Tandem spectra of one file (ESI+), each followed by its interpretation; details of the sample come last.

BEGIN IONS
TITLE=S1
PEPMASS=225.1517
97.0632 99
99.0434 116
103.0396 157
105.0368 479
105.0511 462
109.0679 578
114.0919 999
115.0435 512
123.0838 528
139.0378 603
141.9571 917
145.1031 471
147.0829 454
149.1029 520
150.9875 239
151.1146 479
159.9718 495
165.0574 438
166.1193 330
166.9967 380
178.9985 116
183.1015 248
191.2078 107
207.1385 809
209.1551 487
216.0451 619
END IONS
Low-mass fragments fit 151.1146 C10H15O+. No formula scored well. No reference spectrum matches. It comes off at 1.2 min.

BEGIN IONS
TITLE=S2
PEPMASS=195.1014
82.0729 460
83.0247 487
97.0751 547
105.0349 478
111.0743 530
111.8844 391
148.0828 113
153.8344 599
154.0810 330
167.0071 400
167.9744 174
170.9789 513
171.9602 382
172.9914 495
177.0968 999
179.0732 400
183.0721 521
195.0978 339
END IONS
Best ion formula, uncertain: C9H16NaO3+. Another ion of the same compound would help confirm this. Some main peaks are unassigned, so the spectrum may be mixed. It comes off at 1.3 min.

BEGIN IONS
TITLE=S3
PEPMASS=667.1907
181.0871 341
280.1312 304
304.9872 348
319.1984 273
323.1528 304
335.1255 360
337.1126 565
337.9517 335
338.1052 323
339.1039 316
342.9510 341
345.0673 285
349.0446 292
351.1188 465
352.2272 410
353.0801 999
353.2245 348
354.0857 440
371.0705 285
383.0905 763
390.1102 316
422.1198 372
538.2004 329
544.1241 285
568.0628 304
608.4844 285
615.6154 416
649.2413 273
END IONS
Candidate ion formulas, none certain: C22H39N2O19S+ (score 0.08, explains 91%). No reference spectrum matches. It comes off at 1.4 min.

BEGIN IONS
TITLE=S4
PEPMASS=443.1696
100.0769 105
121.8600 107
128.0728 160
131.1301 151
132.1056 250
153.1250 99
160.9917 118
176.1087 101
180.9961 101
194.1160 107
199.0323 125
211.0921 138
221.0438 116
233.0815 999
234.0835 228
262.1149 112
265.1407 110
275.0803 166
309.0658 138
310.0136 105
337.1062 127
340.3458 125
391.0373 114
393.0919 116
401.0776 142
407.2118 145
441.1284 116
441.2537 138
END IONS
Low-mass fragments fit 131.1301 C5H15N4+. No formula scored well. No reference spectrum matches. It comes off at 1.8 min.

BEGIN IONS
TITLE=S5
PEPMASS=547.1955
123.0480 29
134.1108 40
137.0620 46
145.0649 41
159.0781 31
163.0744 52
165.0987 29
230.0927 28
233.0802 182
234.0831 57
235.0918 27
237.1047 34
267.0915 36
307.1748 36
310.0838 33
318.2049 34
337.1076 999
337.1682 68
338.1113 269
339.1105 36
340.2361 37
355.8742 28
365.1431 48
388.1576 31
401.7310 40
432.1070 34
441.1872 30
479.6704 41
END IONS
Candidate ion formulas, none certain: C26H31N2O11+ (score 0.13, explains 86%). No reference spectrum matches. It comes off at 2.0 min.

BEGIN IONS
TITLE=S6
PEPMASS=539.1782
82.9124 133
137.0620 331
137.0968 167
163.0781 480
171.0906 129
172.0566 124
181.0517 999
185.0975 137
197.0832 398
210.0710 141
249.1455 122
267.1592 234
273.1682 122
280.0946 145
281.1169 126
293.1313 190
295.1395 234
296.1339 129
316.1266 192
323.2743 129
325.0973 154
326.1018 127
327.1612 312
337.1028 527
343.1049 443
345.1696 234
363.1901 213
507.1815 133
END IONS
Best ion formula, uncertain: C25H31O13+. It comes off at 2.9 min.
Fragment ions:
  m/z 137.0620 C8H9O2+
  m/z 137.0968 C9H13O+
  m/z 163.0781 C10H11O2+
  m/z 181.0517 C9H9O4+
  m/z 185.0975 C13H13O+
  m/z 197.0832 C10H13O4+
  m/z 267.1592 C15H23O4+
  m/z 273.1682 C21H21+
  m/z 281.1169 C18H17O3+
  m/z 295.1395 C12H23O8+
  m/z 325.0973 C15H17O8+
  m/z 327.1612 C20H23O4+
  m/z 337.1028 C9H21O13+
  m/z 343.1049 C15H19O9+
  m/z 345.1696 C20H25O5+

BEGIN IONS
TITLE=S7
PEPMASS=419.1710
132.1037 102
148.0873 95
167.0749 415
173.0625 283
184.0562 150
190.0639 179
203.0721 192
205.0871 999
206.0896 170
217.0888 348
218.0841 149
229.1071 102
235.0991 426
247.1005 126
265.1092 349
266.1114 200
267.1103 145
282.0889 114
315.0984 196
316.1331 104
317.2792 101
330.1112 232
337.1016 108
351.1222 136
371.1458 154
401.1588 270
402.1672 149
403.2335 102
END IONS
Tentatively syringaresinol, COc1cc(C2OCC3C(c4cc(OC)c(O)c(OC)c4)OCC23)cc(OC)c1O (C22H26O8, [M+H]+). It comes off at 3.6 min.
Candidates, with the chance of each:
  0.62 syringaresinol, COc1cc(C2OCC3C(c4cc(OC)c(O)c(OC)c4)OCC23)cc(OC)c1O as [M+H]+
  0.03 COc1cc(C2OC(c3cc(OC)c(O)c(OC)c3)C(CO)C2CO)cc(OC)c1O as [M+H-H2O]+
  0.35 not listed
Fragment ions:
  m/z 173.0625 C11H9O2+
  m/z 203.0721 C12H11O3+
  m/z 205.0871 C12H13O3+
  m/z 217.0888 C13H13O3+
  m/z 229.1071 C11H17O5+
  m/z 235.0991 C13H15O4+
  m/z 247.1005 C14H15O4+
  m/z 265.1092 C14H17O5+
  m/z 267.1103 C10H19O8+
  m/z 351.1222 C21H19O5+
  m/z 401.1588 C22H25O7+

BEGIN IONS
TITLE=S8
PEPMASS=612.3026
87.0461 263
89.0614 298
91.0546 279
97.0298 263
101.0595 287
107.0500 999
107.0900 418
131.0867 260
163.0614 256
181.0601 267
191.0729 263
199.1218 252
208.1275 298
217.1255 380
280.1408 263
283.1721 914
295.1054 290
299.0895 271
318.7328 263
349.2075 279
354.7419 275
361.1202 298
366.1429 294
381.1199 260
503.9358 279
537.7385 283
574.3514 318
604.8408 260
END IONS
Low-mass fragments fit 89.0614 C4H9O2+, 87.0461 C4H7O2+. Often a marker: 89.0614 (polyethylene glycol unit); isomers are possible. No formula scored well. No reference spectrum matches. It comes off at 3.7 min.

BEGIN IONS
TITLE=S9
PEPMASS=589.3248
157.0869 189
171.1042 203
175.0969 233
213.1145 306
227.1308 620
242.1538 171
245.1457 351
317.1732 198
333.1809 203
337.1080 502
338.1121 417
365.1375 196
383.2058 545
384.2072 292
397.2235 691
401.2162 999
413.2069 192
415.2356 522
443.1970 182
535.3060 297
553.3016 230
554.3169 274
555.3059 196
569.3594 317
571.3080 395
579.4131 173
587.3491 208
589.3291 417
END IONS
Composition C29H49O12+; not identified further. A better scan would help confirm this. It comes off at 5.1 min.

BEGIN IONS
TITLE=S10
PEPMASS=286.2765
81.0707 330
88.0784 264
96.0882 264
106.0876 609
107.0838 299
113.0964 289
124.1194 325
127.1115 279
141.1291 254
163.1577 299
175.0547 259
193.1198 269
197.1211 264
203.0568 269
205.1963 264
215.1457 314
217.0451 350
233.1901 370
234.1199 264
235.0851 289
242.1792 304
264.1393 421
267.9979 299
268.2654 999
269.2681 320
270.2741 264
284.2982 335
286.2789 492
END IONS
Best ion formula, uncertain: C17H36NO2+. Some main peaks are unassigned, so the spectrum may be mixed. It comes off at 5.2 min.

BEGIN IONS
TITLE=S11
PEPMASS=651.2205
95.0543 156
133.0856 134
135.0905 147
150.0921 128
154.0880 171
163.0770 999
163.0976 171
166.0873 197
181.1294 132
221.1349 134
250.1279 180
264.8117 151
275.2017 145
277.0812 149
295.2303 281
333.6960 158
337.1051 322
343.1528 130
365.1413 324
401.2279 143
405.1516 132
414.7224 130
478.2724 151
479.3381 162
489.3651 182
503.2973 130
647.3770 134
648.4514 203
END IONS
Best ion formula, uncertain: C36H36NaO10+. Another ion of the same compound would help confirm this. It comes off at 6.1 min.

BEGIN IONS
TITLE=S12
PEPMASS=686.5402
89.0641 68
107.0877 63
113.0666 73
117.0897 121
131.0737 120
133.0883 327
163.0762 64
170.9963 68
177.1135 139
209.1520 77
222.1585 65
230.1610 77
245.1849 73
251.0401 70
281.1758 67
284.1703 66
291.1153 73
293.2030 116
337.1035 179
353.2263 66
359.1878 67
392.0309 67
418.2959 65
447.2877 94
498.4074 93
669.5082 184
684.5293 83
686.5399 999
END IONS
Low-mass fragments fit 107.0877 C8H11+. No formula scored well. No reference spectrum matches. It comes off at 7.6 min.

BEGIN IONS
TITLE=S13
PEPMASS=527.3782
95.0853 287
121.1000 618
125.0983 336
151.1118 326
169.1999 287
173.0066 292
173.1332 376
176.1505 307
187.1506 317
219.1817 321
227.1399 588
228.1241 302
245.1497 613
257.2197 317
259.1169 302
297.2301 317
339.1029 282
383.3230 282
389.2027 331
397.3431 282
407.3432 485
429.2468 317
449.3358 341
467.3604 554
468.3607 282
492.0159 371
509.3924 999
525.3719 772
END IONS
Best ion formula, uncertain: C33H51O5+. A better scan would help confirm this. Some main peaks are unassigned, so the spectrum may be mixed. It comes off at 7.9 min.

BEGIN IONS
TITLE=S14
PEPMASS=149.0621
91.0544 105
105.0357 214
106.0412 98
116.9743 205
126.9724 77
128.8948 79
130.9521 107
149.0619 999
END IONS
Best ion formula, uncertain: C9H9O2+. It comes off at 8.1 min.

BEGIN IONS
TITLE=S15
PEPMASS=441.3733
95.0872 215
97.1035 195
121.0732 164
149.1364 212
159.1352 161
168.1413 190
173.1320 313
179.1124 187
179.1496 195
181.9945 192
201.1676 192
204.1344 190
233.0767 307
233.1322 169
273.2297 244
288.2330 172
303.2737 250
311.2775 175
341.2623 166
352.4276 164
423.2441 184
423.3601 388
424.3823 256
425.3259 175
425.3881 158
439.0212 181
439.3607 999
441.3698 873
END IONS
Low-mass fragments fit 168.1413 C10H18NO+, 97.1035 C7H13+, 95.0872 C7H11+. No formula scored well. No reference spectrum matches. It comes off at 8.4 min.

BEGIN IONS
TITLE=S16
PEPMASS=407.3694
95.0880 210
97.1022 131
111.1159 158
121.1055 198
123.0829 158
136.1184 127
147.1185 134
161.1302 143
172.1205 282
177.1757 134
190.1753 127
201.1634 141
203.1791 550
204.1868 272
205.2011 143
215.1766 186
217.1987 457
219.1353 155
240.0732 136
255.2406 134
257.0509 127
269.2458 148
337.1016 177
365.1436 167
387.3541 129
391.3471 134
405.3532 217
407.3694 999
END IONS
Low-mass fragments fit 147.1185 C11H15+, 123.0829 C8H11O+, 97.1022 C7H13+, 95.0880 C7H11+. Candidate ion formulas, none certain: C25H47N2O2+ (score 0.09, explains 60%). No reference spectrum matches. It comes off at 9.0 min.

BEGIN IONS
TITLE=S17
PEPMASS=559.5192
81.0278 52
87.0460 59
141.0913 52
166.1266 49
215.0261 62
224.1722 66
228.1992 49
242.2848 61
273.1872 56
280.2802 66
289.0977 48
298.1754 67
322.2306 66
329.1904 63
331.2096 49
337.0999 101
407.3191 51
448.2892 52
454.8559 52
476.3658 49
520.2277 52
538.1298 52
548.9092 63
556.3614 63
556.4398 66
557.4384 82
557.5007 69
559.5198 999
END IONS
Composition C34H68N2NaO2+; not identified further. Another ion of the same compound would help confirm this. It comes off at 9.1 min.

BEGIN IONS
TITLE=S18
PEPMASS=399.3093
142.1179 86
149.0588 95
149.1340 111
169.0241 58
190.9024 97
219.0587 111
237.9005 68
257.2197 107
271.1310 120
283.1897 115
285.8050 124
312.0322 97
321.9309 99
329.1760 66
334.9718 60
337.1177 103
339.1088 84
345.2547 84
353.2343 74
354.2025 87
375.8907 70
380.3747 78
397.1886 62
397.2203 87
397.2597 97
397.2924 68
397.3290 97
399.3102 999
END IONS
Low-mass fragments fit 169.0241 C6H5N2O4+, 149.1340 C11H17+. No formula scored well. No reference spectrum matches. It comes off at 9.8 min.

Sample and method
Species: Homo sapiens
Acquired on: maXis
Preparation in this study: Swab samples, reversed-phase C18 column, positive ion mode LC-MS on a maXis qTOF instrument.
Sample: method: C18 column, positive mode, maXis; material: skin swab, foot
Project: Surferbiome Morocco
Tags: surferbiome, americangut
Repository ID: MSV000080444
